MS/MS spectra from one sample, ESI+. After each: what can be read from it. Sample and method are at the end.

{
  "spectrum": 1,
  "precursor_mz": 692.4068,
  "ms2": {"133.086": [999, "C6H13O3+"], "89.060": [556, "C4H9O2+"], "675.380": [511, "C30H59O16+ loss of NH3"], "177.113": [407, "C8H17O4+"], "155.071": [377, "C8H11O3+"], "692.408": [204, "C30H62NO16+ precursor"], "87.044": [195, "C4H7O2+"], "676.385": 190, "111.044": [175, "C6H7O2+"], "99.044": [169, "C5H7O2+"], "173.082": [115, "C8H13O4+"], "199.097": [109, "C10H15O4+"], "175.097": [100, "C8H15O4+"], "305.161": [96, "C14H25O7+"], "131.071": [96, "C6H11O3+"], "287.150": [92, "C14H23O6+"], "125.060": [86, "C7H9O2+"], "261.134": [78, "C12H21O6+"], "243.124": [74, "C12H19O5+"], "134.090": 71, "129.055": [70, "C6H9O3+"], "221.139": [69, "C10H21O5+"]}
}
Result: Likely formula C30H58O16 ([M+NH4]+, ion C30H62NO16+). A better scan would help confirm this. Estimated probability 0.86. tR 205 s.
Ranked candidates for C30H58O16 [M+NH4]+: 0.07 OCCOCCOCCOCCOCCOCCOC1COC2C(OCCOCCOCCOCCOCCOCCO)COC12 (in silico); 0.03 O=C(O)CCCCC(=O)OCCOCCOCCOCCOCCOCCOCCOCCOCCOCCOCCOCCO; 0.03 O=C(CCCCC(=O)OCCOCCOCCOCCOCCOCCO)OCCOCCOCCOCCOCCOCCO (in silico); 0.87 other

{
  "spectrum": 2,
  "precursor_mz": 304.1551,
  "ms2": {"182.118": [999, "C10H16NO2+ loss of C7H6O2"], "302.175": 423, "302.305": 274, "164.071": [250, "C9H10NO2+ loss of C8H12O2"], "123.044": [231, "C7H7O2+ loss of C10H15NO2"], "180.102": [221, "C10H14NO2+ loss of C7H8O2"], "258.150": [200, "C16H20NO2+ loss of CH2O2"], "136.076": [190, "C8H10NO+ loss of C9H12O3"], "138.092": [172, "C8H12NO+ loss of C9H10O3"], "304.155": [165, "C17H22NO4+ precursor"], "105.035": [149, "C7H5O+ loss of C10H17NO3"], "183.119": [141, "C14H15+ loss of C3H7NO4"], "150.092": [134, "C9H12NO+ loss of C8H10O3"], "189.054": [133, "C11H9O3+ loss of C6H13NO"], "174.067": 119, "137.061": [84, "C8H9O2+ loss of C9H13NO2"], "184.113": [82, "C13H14N+ loss of C4H8O4"], "122.097": [73, "C8H12N+ loss of C9H10O4"], "174.093": [69, "C11H12NO+ loss of C6H10O3"], "120.082": [64, "C8H10N+ loss of C9H12O4"], "82.065": [63, "C5H8N+"], "133.102": [58, "C10H13+ loss of C7H9NO4"]}
}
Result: Likely Cocaine, COC(=O)C1C(OC(=O)c2ccccc2)CC2CCC1N2C or a close isomer (C17H21NO4, [M+H]+). Estimated probability 0.82. tR 203 s.
Ranked candidates for C17H21NO4 [M+H]+: 0.48 Cocaine, COC(=O)C1C(OC(=O)c2ccccc2)CC2CCC1N2C; 0.25 CCOC(=O)C1C2CCC(CC1OC(=O)c1ccccc1)N2; 0.08 CC1=CC(=CCCN2CCCC2C2C=C(C)C(=O)O2)OC1=O; 0.04 CC1C(O)C(C(=O)OC(=O)c2ccccc2)C2CCC1N2C; 0.15 other

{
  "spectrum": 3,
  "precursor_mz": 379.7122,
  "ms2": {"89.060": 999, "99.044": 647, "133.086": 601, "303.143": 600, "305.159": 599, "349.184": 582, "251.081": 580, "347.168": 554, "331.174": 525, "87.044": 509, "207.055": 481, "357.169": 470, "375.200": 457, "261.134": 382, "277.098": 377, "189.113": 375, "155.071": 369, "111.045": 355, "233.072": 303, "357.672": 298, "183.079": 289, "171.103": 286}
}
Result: By mass alone: 89.060 C4H9O2+, 87.044 C4H7O2+. Commonly read as 89.060 (polyethylene glycol unit), though other structures fit. No confident formula. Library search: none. tR 209 s.

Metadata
Species: Homo sapiens
MS platform: impact
Method: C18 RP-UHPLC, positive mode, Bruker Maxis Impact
Material: Urine
Study: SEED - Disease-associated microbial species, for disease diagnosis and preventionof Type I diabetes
